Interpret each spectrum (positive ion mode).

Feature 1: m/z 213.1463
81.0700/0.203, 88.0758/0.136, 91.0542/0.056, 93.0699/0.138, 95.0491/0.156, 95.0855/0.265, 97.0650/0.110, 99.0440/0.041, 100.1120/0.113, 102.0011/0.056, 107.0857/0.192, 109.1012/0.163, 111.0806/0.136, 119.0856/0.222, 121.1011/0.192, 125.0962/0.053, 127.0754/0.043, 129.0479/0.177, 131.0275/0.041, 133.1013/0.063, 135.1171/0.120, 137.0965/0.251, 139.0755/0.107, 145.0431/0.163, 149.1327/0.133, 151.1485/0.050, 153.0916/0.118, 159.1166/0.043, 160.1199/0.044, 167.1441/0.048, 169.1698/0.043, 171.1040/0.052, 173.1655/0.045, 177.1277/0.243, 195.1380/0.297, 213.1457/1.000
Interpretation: By mass alone: 137.0965 C9H13O+. No confident formula. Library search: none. It comes off at 7.1 min.

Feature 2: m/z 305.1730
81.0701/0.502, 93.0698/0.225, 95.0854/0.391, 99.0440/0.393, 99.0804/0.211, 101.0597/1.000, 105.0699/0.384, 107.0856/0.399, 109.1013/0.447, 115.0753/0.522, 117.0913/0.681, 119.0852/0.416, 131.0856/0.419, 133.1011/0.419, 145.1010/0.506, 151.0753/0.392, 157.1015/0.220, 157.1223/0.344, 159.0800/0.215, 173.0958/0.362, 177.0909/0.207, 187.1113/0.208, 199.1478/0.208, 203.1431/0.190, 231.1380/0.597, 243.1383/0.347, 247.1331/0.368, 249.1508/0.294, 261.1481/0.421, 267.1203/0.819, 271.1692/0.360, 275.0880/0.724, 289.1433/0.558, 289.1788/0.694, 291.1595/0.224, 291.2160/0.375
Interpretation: Composition C18H25O4+; not identified further. A better scan would help confirm this. It comes off at 7.2 min.
Peak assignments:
291.1595: C17H23O4+ (loss of CH2)
289.1433: C17H21O4+ (loss of CH4)
261.1481: C16H21O3+ (loss of C2H4O)
247.1331: C15H19O3+ (loss of C3H6O)
243.1383: C16H19O2+ (loss of C2H6O2)
231.1380: C15H19O2+ (loss of C3H6O2)
203.1431: C14H19O+
199.1478: C15H19+
187.1113: C13H15O+
177.0909: C11H13O2+
173.0958: C12H13O+
159.0800: C11H11O+
157.1223: C9H17O2+
157.1015: C12H13+
151.0753: C9H11O2+
145.1010: C11H13+
133.1011: C10H13+
131.0856: C10H11+
119.0852: C9H11+
117.0913: C6H13O2+
115.0753: C6H11O2+
109.1013: C8H13+
107.0856: C8H11+
105.0699: C8H9+
101.0597: C5H9O2+
99.0804: C6H11O+
99.0440: C5H7O2+
95.0854: C7H11+
93.0698: C7H9+
81.0701: C6H9+

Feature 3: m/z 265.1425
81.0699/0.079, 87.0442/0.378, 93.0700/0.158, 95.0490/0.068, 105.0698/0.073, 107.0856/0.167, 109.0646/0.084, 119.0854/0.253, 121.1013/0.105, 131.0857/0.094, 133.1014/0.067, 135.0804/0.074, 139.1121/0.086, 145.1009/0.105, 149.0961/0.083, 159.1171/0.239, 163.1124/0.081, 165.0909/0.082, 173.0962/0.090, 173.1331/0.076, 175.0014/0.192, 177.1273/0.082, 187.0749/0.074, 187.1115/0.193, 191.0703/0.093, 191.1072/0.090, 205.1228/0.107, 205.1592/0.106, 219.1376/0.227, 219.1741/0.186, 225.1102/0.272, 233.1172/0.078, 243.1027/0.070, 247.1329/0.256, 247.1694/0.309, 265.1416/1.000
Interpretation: Composition C15H21O4+; not identified further. A better scan would help confirm this. It comes off at 7.1 min.
Peak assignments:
265.1416: C15H21O4+ precursor
247.1329: C15H19O3+ (loss of H2O)
233.1172: C14H17O3+ (loss of CH4O)
219.1376: C14H19O2+ (loss of CH2O2)
205.1228: C13H17O2+ (loss of C2H4O2)
191.1072: C12H15O2+ (loss of C3H6O2)
191.0703: C11H11O3+ (loss of C4H10O)
187.1115: C13H15O+ (loss of C2H6O3)
187.0749: C12H11O2+ (loss of C3H10O2)
177.1273: C12H17O+ (loss of C3H4O3)
173.1331: C13H17+ (loss of C2H4O4)
173.0962: C12H13O+ (loss of C3H8O3)
165.0909: C10H13O2+
163.1124: C11H15O+
159.1171: C12H15+
149.0961: C10H13O+
145.1009: C11H13+
139.1121: C9H15O+
135.0804: C9H11O+
133.1014: C10H13+
131.0857: C10H11+
121.1013: C9H13+
119.0854: C9H11+
109.0646: C7H9O+
107.0856: C8H11+
105.0698: C8H9+
95.0490: C6H7O+
93.0700: C7H9+
87.0442: C4H7O2+
81.0699: C6H9+
Possible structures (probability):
artemisinin, CC1CCC2C(C)C(=O)OC3OC4(C)CCC1C32OO4 as [M+H-H2O]+ (0.10)
pentalenolactone D, CC1C(=O)OCC2C(C(=O)O)=CC3CC(C)(C)CC312 as [M+H]+ (0.04)
neopentalenolactone D, CC1OC(=O)CC2C(C(=O)O)=CC3CC(C)(C)CC312 as [M+H]+ (0.04)
none of these (0.82)

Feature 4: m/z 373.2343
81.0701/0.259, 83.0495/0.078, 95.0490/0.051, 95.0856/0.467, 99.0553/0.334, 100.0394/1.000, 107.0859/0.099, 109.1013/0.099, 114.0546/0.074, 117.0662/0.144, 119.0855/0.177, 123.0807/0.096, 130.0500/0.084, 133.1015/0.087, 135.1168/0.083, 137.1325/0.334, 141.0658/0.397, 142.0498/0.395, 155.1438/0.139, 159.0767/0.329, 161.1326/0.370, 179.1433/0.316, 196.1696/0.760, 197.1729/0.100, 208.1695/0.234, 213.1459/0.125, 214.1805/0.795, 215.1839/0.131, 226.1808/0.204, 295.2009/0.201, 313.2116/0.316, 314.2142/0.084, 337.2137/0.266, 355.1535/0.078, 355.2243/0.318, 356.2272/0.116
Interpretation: C18H33N2O6+; most likely C18H32N2O6 as [M+H]+. No structure assigned. It comes off at 7.0 min.
Peak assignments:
355.2243: C18H31N2O5+ (loss of H2O)
337.2137: C18H29N2O4+ (loss of 2 H2O)
313.2116: C16H29N2O4+ (loss of C2H4O2)
295.2009: C16H27N2O3+ (loss of C2H6O3)
226.1808: C13H24NO2+
214.1805: C12H24NO2+
208.1695: C13H22NO+
196.1696: C12H22NO+
179.1433: C12H19O+
161.1326: C12H17+
159.0767: C6H11N2O3+
155.1438: C10H19O+
142.0498: C6H8NO3+
141.0658: C6H9N2O2+
137.1325: C10H17+
135.1168: C10H15+
133.1015: C10H13+
130.0500: C5H8NO3+
123.0807: C8H11O+
119.0855: C9H11+
117.0662: C4H9N2O2+
114.0546: C5H8NO2+
109.1013: C8H13+
107.0859: C8H11+
100.0394: C4H6NO2+
99.0553: C4H7N2O+
95.0856: C7H11+
95.0490: C6H7O+
83.0495: C5H7O+
81.0701: C6H9+

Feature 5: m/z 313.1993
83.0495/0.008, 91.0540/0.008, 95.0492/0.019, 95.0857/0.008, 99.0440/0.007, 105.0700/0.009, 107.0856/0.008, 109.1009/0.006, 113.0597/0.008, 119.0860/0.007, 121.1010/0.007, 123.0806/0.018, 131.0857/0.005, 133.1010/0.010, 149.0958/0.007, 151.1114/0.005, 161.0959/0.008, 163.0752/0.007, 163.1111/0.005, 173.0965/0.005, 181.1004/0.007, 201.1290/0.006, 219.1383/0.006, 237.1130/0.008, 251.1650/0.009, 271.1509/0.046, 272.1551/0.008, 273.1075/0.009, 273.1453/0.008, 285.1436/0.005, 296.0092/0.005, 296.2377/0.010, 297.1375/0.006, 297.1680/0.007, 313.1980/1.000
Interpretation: By mass alone: 133.1010 C10H13+, 131.0857 C10H11+, 121.1010 C9H13+, 119.0860 C9H11+, 109.1009 C8H13+, 107.0856 C8H11+, 105.0700 C8H9+, 95.0857 C7H11+, 91.0540 C7H7+. No confident formula. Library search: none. It comes off at 7.2 min.

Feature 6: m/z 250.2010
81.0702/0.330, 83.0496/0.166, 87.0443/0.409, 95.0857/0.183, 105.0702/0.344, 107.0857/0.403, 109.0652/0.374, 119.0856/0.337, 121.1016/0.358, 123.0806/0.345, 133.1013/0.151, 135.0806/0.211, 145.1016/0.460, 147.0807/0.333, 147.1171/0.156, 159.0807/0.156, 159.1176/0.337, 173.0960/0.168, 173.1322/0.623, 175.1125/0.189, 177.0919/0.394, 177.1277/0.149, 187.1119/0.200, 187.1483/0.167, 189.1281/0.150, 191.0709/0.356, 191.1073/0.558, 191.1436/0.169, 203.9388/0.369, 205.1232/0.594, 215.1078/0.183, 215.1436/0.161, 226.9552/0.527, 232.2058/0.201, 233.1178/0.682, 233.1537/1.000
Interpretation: No confident formula. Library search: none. It comes off at 7.2 min.

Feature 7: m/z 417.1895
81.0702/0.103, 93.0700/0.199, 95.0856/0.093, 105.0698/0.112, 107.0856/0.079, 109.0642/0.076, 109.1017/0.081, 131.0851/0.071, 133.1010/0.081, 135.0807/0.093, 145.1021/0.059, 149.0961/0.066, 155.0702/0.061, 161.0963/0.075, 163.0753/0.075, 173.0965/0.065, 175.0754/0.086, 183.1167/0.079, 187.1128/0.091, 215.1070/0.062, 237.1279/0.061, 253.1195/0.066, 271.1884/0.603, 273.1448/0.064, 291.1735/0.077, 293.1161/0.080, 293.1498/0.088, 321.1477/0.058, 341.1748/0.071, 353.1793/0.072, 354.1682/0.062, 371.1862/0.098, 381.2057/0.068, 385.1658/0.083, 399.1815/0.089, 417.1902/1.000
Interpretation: Best ion formula, uncertain: C23H29O7+. It comes off at 7.2 min.
Peak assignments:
417.1902: C23H29O7+ precursor
399.1815: C23H27O6+ (loss of H2O)
385.1658: C22H25O6+ (loss of CH4O)
371.1862: C22H27O5+ (loss of CH2O2)
354.1682: C18H26O7+•
341.1748: C21H25O4+ (loss of C2H4O3)
321.1477: C21H21O3+ (loss of C2H8O4)
291.1735: C21H23O+
237.1279: C17H17O+
215.1070: C14H15O2+
187.1128: C13H15O+
183.1167: C14H15+
175.0754: C11H11O2+
173.0965: C12H13O+
163.0753: C10H11O2+
161.0963: C11H13O+
155.0702: C8H11O3+
149.0961: C10H13O+
145.1021: C11H13+
135.0807: C9H11O+
133.1010: C10H13+
131.0851: C10H11+
109.1017: C8H13+
109.0642: C7H9O+
107.0856: C8H11+
105.0698: C8H9+
95.0856: C7H11+
93.0700: C7H9+
81.0702: C6H9+

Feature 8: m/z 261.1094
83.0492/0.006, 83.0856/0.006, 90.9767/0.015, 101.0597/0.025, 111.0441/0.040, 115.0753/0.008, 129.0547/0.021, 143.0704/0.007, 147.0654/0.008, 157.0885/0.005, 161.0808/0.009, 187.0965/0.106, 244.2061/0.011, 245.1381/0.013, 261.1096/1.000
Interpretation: Best ion formula, uncertain: C13H18NaO4+. It comes off at 7.2 min.
Peak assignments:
261.1096: C13H18NaO4+ precursor
187.0965: C9H15O4+ (loss of C4H3Na)
161.0808: C7H13O4+
147.0654: C6H11O4+
143.0704: C7H11O3+
129.0547: C6H9O3+
115.0753: C6H11O2+
111.0441: C6H7O2+
101.0597: C5H9O2+
83.0856: C6H11+
83.0492: C5H7O+

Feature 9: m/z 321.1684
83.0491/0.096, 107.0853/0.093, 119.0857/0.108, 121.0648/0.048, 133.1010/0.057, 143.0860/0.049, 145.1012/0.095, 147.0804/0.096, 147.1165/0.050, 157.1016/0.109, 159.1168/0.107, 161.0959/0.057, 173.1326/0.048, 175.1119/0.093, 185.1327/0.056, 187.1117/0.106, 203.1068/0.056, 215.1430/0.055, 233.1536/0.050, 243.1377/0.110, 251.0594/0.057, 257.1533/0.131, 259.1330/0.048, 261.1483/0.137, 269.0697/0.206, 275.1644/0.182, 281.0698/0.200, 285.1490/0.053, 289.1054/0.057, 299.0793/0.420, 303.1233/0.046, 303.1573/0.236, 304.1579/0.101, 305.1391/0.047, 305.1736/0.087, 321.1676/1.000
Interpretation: Best ion formula, uncertain: C18H25O5+. It comes off at 7.1 min.
Peak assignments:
321.1676: C18H25O5+ precursor
305.1391: C17H21O5+ (loss of CH4)
303.1573: C18H23O4+ (loss of H2O)
285.1490: C18H21O3+ (loss of 2 H2O)
275.1644: C17H23O3+ (loss of CH2O2)
261.1483: C16H21O3+ (loss of C2H4O2)
259.1330: C16H19O3+ (loss of C2H6O2)
257.1533: C17H21O2+ (loss of CH2O2 + H2O)
243.1377: C16H19O2+ (loss of C2H6O3)
233.1536: C15H21O2+ (loss of C3H4O3)
215.1430: C15H19O+
203.1068: C13H15O2+
187.1117: C13H15O+
185.1327: C14H17+
175.1119: C12H15O+
173.1326: C13H17+
161.0959: C11H13O+
159.1168: C12H15+
157.1016: C12H13+
147.1165: C11H15+
147.0804: C10H11O+
145.1012: C11H13+
143.0860: C11H11+
133.1010: C10H13+
121.0648: C8H9O+
119.0857: C9H11+
107.0853: C8H11+
83.0491: C5H7O+

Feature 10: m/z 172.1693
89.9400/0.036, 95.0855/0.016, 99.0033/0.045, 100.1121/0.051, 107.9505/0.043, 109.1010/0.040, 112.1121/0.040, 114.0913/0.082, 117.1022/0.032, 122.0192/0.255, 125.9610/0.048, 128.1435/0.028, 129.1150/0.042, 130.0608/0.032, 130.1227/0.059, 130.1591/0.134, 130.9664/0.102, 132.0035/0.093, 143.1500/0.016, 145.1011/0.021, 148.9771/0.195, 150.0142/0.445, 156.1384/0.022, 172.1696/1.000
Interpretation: Best ion formula, uncertain: C10H22NO+. It comes off at 7.1 min.

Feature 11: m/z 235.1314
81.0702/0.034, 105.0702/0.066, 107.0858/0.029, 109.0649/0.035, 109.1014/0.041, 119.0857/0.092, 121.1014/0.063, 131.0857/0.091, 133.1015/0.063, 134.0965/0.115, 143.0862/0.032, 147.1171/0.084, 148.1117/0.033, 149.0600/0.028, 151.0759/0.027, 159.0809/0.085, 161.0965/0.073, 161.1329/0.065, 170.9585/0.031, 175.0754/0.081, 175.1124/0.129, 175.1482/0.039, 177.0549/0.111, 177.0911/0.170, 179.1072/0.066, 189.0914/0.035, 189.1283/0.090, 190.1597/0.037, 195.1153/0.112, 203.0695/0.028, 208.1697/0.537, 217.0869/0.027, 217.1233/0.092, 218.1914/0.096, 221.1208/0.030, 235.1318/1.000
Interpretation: Best ion formula, uncertain: C14H19O3+. It comes off at 7.2 min.
Peak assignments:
235.1318: C14H19O3+ precursor
217.1233: C14H17O2+ (loss of H2O)
189.1283: C13H17O+ (loss of CH2O2)
189.0914: C12H13O2+ (loss of C2H6O)
179.1072: C11H15O2+ (loss of C3H4O)
177.0911: C11H13O2+ (loss of C3H6O)
177.0549: C10H9O3+ (loss of C4H10)
175.1124: C12H15O+ (loss of C2H4O2)
175.0754: C11H11O2+ (loss of C3H8O)
161.1329: C12H17+ (loss of C2H2O3)
161.0965: C11H13O+ (loss of C3H6O2)
159.0809: C11H11O+ (loss of C3H8O2)
151.0759: C9H11O2+ (loss of C5H8O)
149.0600: C9H9O2+ (loss of C5H10O)
147.1171: C11H15+ (loss of C3H4O3)
143.0862: C11H11+ (loss of C3H8O3)
133.1015: C10H13+
131.0857: C10H11+
121.1014: C9H13+
119.0857: C9H11+
109.1014: C8H13+
109.0649: C7H9O+
107.0858: C8H11+
105.0702: C8H9+
81.0702: C6H9+

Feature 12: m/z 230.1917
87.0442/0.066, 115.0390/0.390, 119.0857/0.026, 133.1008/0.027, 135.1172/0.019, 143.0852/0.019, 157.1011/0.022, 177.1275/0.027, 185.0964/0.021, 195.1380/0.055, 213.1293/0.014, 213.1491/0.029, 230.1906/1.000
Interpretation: By mass alone: 157.1011 C12H13+, 133.1008 C10H13+, 119.0857 C9H11+. No confident formula. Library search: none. It comes off at 7.2 min.

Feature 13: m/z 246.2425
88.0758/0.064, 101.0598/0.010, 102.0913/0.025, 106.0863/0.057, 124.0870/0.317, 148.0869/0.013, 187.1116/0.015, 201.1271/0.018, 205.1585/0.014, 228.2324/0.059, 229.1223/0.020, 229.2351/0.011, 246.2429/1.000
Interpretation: Composition C14H32NO2+; not identified further. It comes off at 7.2 min.

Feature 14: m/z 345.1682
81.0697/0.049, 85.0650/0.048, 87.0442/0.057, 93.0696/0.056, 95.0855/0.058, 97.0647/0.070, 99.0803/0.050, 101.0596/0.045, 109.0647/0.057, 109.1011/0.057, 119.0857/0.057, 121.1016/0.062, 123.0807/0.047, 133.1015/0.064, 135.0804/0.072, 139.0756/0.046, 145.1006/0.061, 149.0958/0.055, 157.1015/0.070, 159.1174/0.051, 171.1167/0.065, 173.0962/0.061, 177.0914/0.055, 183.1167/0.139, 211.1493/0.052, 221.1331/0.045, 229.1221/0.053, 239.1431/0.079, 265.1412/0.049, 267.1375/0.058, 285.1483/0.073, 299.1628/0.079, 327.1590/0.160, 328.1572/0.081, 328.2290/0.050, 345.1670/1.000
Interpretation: Composition C20H25O5+; not identified further. A better scan would help confirm this. It comes off at 7.2 min.
Peak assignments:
345.1670: C20H25O5+ precursor
327.1590: C20H23O4+ (loss of H2O)
299.1628: C19H23O3+ (loss of CH2O2)
285.1483: C18H21O3+ (loss of C2H4O2)
267.1375: C18H19O2+ (loss of C2H6O3)
239.1431: C17H19O+
229.1221: C15H17O2+
221.1331: C17H17+
211.1493: C16H19+
183.1167: C14H15+
177.0914: C11H13O2+
173.0962: C12H13O+
171.1167: C13H15+
159.1174: C12H15+
157.1015: C12H13+
149.0958: C10H13O+
145.1006: C11H13+
139.0756: C8H11O2+
135.0804: C9H11O+
133.1015: C10H13+
123.0807: C8H11O+
121.1016: C9H13+
119.0857: C9H11+
109.1011: C8H13+
109.0647: C7H9O+
101.0596: C5H9O2+
99.0803: C6H11O+
97.0647: C6H9O+
95.0855: C7H11+
93.0696: C7H9+
87.0442: C4H7O2+
85.0650: C5H9O+
81.0697: C6H9+

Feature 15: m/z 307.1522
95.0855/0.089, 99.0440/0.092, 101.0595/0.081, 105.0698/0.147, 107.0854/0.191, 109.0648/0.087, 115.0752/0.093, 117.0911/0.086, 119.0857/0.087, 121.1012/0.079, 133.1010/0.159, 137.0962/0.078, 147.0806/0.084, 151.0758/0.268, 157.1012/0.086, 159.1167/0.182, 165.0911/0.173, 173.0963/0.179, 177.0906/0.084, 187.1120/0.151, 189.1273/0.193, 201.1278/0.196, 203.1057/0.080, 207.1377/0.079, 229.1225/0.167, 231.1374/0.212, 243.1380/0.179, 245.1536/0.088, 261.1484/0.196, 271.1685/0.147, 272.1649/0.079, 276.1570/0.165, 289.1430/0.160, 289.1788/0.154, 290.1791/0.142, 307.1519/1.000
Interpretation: Best ion formula, uncertain: C17H23O5+. It comes off at 7.1 min.
Peak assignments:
307.1519: C17H23O5+ precursor
289.1430: C17H21O4+ (loss of H2O)
261.1484: C16H21O3+ (loss of CH2O2)
245.1536: C16H21O2+ (loss of CH2O3)
243.1380: C16H19O2+ (loss of CH2O2 + H2O)
231.1374: C15H19O2+ (loss of C2H4O3)
229.1225: C15H17O2+ (loss of C2H6O3)
207.1377: C13H19O2+
203.1057: C13H15O2+
201.1278: C14H17O+
189.1273: C13H17O+
187.1120: C13H15O+
177.0906: C11H13O2+
173.0963: C12H13O+
165.0911: C10H13O2+
159.1167: C12H15+
157.1012: C12H13+
151.0758: C9H11O2+
147.0806: C10H11O+
137.0962: C9H13O+
133.1010: C10H13+
121.1012: C9H13+
119.0857: C9H11+
117.0911: C6H13O2+
115.0752: C6H11O2+
109.0648: C7H9O+
107.0854: C8H11+
105.0698: C8H9+
101.0595: C5H9O2+
99.0440: C5H7O2+
95.0855: C7H11+

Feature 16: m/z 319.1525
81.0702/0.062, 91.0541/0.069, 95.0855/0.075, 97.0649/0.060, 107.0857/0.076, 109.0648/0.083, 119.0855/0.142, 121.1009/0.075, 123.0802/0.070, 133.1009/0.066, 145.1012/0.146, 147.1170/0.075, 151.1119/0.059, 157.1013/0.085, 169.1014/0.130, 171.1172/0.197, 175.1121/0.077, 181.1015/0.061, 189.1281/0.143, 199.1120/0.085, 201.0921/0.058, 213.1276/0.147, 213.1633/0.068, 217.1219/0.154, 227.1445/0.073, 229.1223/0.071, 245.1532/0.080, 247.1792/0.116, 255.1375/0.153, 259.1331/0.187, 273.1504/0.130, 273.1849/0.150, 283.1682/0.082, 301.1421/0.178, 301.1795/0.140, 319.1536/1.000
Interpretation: Best ion formula, uncertain: C18H23O5+. It comes off at 7.2 min.
Peak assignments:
319.1536: C18H23O5+ precursor
301.1421: C18H21O4+ (loss of H2O)
273.1504: C17H21O3+ (loss of CH2O2)
259.1331: C16H19O3+ (loss of C2H4O2)
255.1375: C17H19O2+ (loss of CH2O2 + H2O)
245.1532: C16H21O2+ (loss of C2H2O3)
229.1223: C15H17O2+ (loss of C3H6O3)
227.1445: C16H19O+ (loss of C2H4O4)
217.1219: C14H17O2+
213.1633: C16H21+
213.1276: C15H17O+
201.0921: C13H13O2+
199.1120: C14H15O+
189.1281: C13H17O+
181.1015: C14H13+
175.1121: C12H15O+
171.1172: C13H15+
169.1014: C13H13+
157.1013: C12H13+
151.1119: C10H15O+
147.1170: C11H15+
145.1012: C11H13+
133.1009: C10H13+
123.0802: C8H11O+
121.1009: C9H13+
119.0855: C9H11+
109.0648: C7H9O+
107.0857: C8H11+
97.0649: C6H9O+
95.0855: C7H11+
91.0541: C7H7+
81.0702: C6H9+

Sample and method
Source given for the study: environmental samples
Instrument: Q Exactive
Preparation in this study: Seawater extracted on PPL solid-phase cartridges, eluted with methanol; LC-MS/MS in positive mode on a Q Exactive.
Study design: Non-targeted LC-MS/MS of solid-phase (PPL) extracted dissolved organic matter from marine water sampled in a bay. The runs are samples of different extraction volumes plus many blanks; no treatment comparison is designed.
Method: positive mode
Extract: PPL solid-phase extraction
Material: seawater dissolved organic matter
Dataset: Marine DOM Hawaii K-Bay Survey
